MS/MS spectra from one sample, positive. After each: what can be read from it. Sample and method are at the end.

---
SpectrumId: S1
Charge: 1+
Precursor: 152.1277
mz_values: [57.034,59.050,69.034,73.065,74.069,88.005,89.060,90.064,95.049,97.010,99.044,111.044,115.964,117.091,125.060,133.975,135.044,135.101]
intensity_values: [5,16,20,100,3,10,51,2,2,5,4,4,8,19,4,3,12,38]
label: ["C3H5O+ loss of C3H13NO2","C3H7O+ loss of C3H11NO2","C4H5O+ loss of C2H13NO2","C4H9O+ (piece *CCOCC)",null,null,"C4H9O2+ loss of C2H9NO",null,null,null,null,null,null,"C6H13O2+ loss of H2O + NH3",null,null,null,"C6H15O3+ loss of NH3"]
Assignment: [M+NH4]+ of C6H14O3, probably 2-(2-Ethoxyethoxy)ethanol, CCOCCOCCO. Class: Organooxygen compounds. (p = 0.78). Retention time: 535 s.
Structure candidates for C6H14O3 [M+NH4]+, most likely first: 2-(2-Ethoxyethoxy)ethanol, CCOCCOCCO 0.78; something else 0.22

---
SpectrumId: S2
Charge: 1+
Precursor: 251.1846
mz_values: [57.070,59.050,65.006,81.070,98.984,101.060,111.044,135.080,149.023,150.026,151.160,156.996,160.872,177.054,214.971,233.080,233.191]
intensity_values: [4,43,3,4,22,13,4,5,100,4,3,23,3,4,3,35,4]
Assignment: Tentative composition C12H27O5+. This spectrum alone may not be enough to confirm it. Some main peaks are unassigned, so the spectrum may be mixed. Retention time: 536 s.

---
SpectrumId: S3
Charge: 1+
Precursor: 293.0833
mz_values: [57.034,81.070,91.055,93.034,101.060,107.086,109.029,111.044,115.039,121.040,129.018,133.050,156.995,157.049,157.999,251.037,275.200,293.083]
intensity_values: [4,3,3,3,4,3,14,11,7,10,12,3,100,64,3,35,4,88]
label: ["C3H5O+",null,null,null,null,null,"C6H5O2+ loss of C9H12O2S","C6H7O2+ loss of C9H10O2S","C5H7O3+ loss of C10H10OS",null,"C5H5O4+ loss of C10H12S",null,"C6H5O3S+ (piece *S(=O)(=O)c1ccc(O)cc1)","C7H9O4+ loss of C8H8S",null,"C12H11O4S+ loss of C3H6",null,"precursor"]
Assignment: [M+H]+ of C15H16O4S, probably 4-((4-Isopropoxyphenyl)sulfonyl)phenol, CC(C)Oc1ccc(S(=O)(=O)c2ccc(O)cc2)cc1. (p = 0.85). Retention time: 534 s.
Structure candidates for C15H16O4S [M+H]+, most likely first: 4-((4-Isopropoxyphenyl)sulfonyl)phenol, CC(C)Oc1ccc(S(=O)(=O)c2ccc(O)cc2)cc1 0.85; something else 0.15

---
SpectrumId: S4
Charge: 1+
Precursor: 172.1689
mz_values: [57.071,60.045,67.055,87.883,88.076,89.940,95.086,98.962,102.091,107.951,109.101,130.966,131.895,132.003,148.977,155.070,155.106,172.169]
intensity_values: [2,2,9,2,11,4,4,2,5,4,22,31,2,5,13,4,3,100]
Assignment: C10H22NO+; most likely C10H21NO as [M+H]+. No structure assigned. Retention time: 546 s.

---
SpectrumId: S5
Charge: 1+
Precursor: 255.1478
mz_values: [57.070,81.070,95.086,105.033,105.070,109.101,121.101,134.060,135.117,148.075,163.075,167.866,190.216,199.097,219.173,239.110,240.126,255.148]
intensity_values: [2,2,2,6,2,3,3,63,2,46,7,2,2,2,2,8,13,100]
label: [null,null,null,"C7H5O+ loss of C9H14N2",null,"C8H13+ loss of C8H6N2O","C9H13+ loss of C7H6N2O","C8H8NO+ loss of C8H11N",null,"C9H10NO+ loss of C7H9N",null,null,null,null,null,null,"C15H16N2O+•","precursor"]
Assignment: Tentative composition C16H19N2O+. (p = 0.69). Retention time: 539 s.
Structure candidates for C16H18N2O [M+H]+, most likely first: N,N-dimethyl-4-[4-(methylamino)benzoyl]aniline, CNc1ccc(C(=O)c2ccc(N(C)C)cc2)cc1 0.48; something else 0.52

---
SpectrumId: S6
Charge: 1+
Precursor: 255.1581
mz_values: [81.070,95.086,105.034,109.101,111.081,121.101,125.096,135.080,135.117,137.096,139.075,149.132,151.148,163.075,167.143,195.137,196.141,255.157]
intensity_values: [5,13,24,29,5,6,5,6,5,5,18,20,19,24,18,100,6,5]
label: ["C6H9+ loss of C8H14O4","C7H11+ loss of C7H12O4","C7H5O+ loss of C7H18O3","C8H13+ loss of C6H10O4","C7H11O+ loss of C7H12O3","C9H13+ loss of C5H10O4","C8H13O+ loss of C6H10O3","C9H11O+ loss of C5H12O3","C10H15+ loss of C4H8O4","C9H13O+ loss of C5H10O3","C8H11O2+ loss of C6H12O2","C11H17+ loss of C3H6O4","C11H19+ loss of C3H4O4",null,"C11H19O+ loss of C3H4O3","C12H19O2+ loss of C2H4O2",null,"precursor"]
Assignment: C14H23O4+; most likely C14H22O4 as [M+H]+. No structure assigned. (p = 0.87). Retention time: 527 s.

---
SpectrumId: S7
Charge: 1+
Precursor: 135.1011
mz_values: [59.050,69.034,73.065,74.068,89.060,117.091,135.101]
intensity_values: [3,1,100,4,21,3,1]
label: [null,null,"C4H9O+ (piece *CCOCC)",null,"C4H9O2+ loss of C2H6O",null,"precursor"]
Assignment: [M+H]+ of C6H14O3, probably 2-(2-Ethoxyethoxy)ethanol, CCOCCOCCO. Class: Organooxygen compounds. (p = 0.80). Retention time: 537 s.
Structure candidates for C6H14O3 [M+H]+, most likely first: 2-(2-Ethoxyethoxy)ethanol, CCOCCOCCO 0.80; something else 0.20

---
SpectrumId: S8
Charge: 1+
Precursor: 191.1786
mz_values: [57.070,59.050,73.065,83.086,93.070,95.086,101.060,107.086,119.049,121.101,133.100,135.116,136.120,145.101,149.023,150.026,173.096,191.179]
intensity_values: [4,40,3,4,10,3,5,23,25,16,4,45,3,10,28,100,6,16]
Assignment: Tentative composition C14H23+. A better scan would help confirm this. Some main peaks are unassigned, so the spectrum may be mixed. Retention time: 542 s.

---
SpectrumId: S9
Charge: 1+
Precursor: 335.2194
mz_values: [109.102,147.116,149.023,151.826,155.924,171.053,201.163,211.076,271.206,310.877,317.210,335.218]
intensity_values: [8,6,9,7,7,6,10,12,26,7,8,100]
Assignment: Losses from the precursor: H2O to 317.210, CH2O2 + H2O to 271.206. Small ions: 147.116 C11H15+, 109.102 C8H13+. Retention time: 533 s.

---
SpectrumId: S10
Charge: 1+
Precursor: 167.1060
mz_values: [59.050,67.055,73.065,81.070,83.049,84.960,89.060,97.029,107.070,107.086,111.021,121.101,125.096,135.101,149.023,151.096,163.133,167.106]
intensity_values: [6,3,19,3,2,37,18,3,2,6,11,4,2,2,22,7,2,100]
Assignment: Composition C10H15O2+; not identified further. Retention time: 546 s.

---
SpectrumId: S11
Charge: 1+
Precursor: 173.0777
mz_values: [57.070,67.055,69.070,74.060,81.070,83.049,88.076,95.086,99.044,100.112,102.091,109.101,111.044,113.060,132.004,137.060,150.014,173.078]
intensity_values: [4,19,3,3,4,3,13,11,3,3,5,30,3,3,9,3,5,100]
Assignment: Tentative composition C6H14NaO4+. Retention time: 544 s.

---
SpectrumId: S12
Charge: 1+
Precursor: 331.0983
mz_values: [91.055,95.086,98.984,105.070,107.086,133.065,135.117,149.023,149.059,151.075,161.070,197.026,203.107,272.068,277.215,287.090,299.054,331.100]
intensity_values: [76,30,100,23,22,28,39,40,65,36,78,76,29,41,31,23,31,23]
label: ["C7H7+","C7H11+",null,"C8H9+","C8H11+","C9H9O+ loss of C9H10O3S","C10H15+ loss of C8H4O4S","C8H5O3+ loss of C10H14OS","C9H9O2+ loss of C9H10O2S","C9H11O2+ loss of C9H8O2S",null,"C9H9O3S+ loss of C9H10O","C13H15O2+ loss of C5H4O2S",null,null,null,null,"precursor"]
Assignment: Tentative composition C18H19O4S+. (p = 0.88). Retention time: 541 s.

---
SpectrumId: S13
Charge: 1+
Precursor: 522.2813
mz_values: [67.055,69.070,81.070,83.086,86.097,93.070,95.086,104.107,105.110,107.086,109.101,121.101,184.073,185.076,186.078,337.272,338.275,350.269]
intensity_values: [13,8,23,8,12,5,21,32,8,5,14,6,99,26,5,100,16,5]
label: ["C5H7+","C5H9+","C6H9+","C6H11+","C5H12N+","C7H9+","C7H11+","C5H14NO+",null,"C8H11+","C8H13+","C9H13+","C5H15NO4P+",null,null,"C21H37O3+ loss of C3H8NO6P",null,"C21H36NO3+ loss of C3H9O6P"]
Assignment: A weak lead: LPS 18:2, C24H44NO9P, [M+H]+. (p = 0.53). Retention time: 545 s.

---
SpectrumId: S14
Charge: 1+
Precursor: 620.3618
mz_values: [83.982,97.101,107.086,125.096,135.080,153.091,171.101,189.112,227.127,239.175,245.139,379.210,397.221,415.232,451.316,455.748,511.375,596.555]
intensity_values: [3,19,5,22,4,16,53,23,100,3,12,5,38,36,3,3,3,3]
label: [null,"C7H13+","C8H11+","C8H13O+",null,"C9H13O2+","C9H15O3+","C9H17O4+","C12H19O4+",null,"C12H21O5+",null,"C21H33O7+","C21H35O8+",null,null,null,null]
Assignment: Tentative composition C30H54NO12+. Retention time: 543 s.

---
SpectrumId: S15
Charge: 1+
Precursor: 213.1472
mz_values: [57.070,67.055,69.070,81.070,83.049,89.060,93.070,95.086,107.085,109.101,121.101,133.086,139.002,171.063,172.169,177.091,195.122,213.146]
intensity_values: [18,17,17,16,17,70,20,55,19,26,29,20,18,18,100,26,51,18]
label: ["C4H9+ loss of C8H12O3","C5H7+ loss of C7H14O3","C5H9+ loss of C7H12O3","C6H9+ loss of C6H12O3","C5H7O+ loss of C7H14O2",null,"C7H9+ loss of C5H12O3","C7H11+ loss of C5H10O3","C8H11+ loss of C4H10O3","C8H13+ loss of C4H8O3","C9H13+ loss of C3H8O3",null,null,null,null,null,null,null]
Assignment: Tentative composition C12H21O3+. (p = 0.83). Retention time: 546 s.

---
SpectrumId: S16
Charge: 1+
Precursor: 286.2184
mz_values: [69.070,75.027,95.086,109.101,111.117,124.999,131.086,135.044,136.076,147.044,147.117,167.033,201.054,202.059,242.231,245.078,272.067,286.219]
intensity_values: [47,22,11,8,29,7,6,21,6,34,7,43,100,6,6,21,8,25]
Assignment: Small ions: 136.076 C8H10NO+, 131.086 C10H11+, 111.117 C8H15+, 109.101 C8H13+, 95.086 C7H11+, 69.070 C5H9+. Retention time: 543 s.

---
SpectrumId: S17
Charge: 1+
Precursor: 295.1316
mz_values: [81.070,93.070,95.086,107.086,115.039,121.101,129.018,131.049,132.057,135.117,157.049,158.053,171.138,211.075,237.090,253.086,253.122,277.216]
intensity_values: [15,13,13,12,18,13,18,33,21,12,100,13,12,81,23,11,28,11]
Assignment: Ranked ion formulas (unconfirmed): C11H23N2O5S+, score 0.33. Losses from the precursor: C2H2O to 253.122, C3H6 to 253.086. Small ions: 135.117 C10H15+, 121.101 C9H13+, 115.039 C5H7O3+, 107.086 C8H11+, 95.086 C7H11+, 93.070 C7H9+, 81.070 C6H9+. Retention time: 529 s.

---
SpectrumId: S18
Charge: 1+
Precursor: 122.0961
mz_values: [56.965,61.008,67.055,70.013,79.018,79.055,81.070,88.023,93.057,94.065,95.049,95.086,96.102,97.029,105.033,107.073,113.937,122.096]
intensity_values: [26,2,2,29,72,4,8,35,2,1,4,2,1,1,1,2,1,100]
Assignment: Composition C8H12N+; not identified further. A better scan would help confirm this. Some main peaks are unassigned, so the spectrum may be mixed. Retention time: 541 s.

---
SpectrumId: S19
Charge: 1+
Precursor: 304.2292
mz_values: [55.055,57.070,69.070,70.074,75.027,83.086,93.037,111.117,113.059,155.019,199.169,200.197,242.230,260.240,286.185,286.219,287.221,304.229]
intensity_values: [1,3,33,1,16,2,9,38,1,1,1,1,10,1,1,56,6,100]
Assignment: Ranked ion formulas (unconfirmed): C16H34NO2S+, score 0.53. Top candidate: [M+H]+ of C16H33NO2S. Under C16H34NO2S+: fragment formulas: 286.219 C16H32NOS+, 111.117 C8H15+, 93.037 C3H9OS+, 75.027 C3H7S+, 69.070 C5H9+, 57.070 C4H9+. Losses from the precursor: H2O to 286.219. Retention time: 534 s.

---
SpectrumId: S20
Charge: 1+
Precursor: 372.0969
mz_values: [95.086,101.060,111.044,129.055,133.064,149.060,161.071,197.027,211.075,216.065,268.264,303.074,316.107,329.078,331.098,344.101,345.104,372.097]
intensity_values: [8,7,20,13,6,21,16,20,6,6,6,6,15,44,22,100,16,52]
label: [null,null,null,null,null,null,null,null,null,null,null,null,"C19H14N3O2+ loss of C2O2","C19H11N3O3+•",null,"C20H14N3O3+ loss of CO",null,"precursor"]
Assignment: C21H14N3O4+; most likely C21H13N3O4 as [M+H]+. No structure assigned. A better scan would help confirm this. (p = 0.85). Retention time: 544 s.
Structure candidates for C21H13N3O4 [M+H]+, most likely first: CN1C(=O)C2(c3ccccc31)c1c(c3ccccc3oc1=O)OC(=N)C2C#N 0.07; Cc1cccc2c1NC(=O)C21C(C#N)=C(N)Oc2c1c(=O)oc1ccccc21 0.05; something else 0.88

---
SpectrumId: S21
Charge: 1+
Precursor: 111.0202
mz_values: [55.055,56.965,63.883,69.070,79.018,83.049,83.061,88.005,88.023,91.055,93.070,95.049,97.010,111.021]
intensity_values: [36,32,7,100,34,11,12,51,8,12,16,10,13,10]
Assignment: Tentative composition C4H8KO+. This ion alone may not settle the call. Some main peaks are unassigned, so the spectrum may be mixed. Retention time: 532 s.

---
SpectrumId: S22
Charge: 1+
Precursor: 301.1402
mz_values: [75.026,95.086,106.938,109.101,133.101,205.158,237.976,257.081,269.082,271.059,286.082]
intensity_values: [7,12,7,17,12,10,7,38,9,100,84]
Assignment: Composition C16H22NaO4+; not identified further. A better scan would help confirm this. Retention time: 532 s.

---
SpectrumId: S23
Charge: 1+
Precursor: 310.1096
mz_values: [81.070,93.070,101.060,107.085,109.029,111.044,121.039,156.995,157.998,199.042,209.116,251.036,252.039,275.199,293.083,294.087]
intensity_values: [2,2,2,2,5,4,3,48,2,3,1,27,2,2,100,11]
label: [null,null,null,null,"C6H5O2+",null,null,"C6H5O3S+ loss of C9H15NO",null,null,null,"C12H11O4S+ loss of C3H9N",null,null,"C15H17O4S+ loss of NH3",null]
Assignment: Tentatively 4-((4-Isopropoxyphenyl)sulfonyl)phenol, CC(C)Oc1ccc(S(=O)(=O)c2ccc(O)cc2)cc1 (C15H16O4S, [M+NH4]+). Class: Benzene and substituted derivatives. (p = 0.60). Retention time: 535 s.
Structure candidates for C15H16O4S [M+NH4]+, most likely first: 4-((4-Isopropoxyphenyl)sulfonyl)phenol, CC(C)Oc1ccc(S(=O)(=O)c2ccc(O)cc2)cc1 0.60; something else 0.40

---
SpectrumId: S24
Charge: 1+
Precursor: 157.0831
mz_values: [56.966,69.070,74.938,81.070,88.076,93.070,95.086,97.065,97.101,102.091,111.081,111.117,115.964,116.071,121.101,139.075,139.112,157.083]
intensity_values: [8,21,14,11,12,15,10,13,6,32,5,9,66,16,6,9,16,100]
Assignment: Tentative composition C6H14NaO3+. This ion alone may not settle the call. Some main peaks are unassigned, so the spectrum may be mixed. Retention time: 536 s.

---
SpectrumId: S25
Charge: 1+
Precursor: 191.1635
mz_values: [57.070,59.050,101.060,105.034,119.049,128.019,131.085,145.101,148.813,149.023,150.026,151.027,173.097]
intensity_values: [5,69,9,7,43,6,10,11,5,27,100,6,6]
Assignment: Tentative composition C10H23O3+. Some main peaks are unassigned, so the spectrum may be mixed. Retention time: 533 s.

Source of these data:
The study covers: Bacteria, Fungi
Acquired on: Q Exactive Plus
Study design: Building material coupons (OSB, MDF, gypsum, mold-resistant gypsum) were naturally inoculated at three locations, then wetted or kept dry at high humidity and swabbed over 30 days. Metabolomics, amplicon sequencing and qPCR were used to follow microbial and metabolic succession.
Material: building material coupon swab
Setting: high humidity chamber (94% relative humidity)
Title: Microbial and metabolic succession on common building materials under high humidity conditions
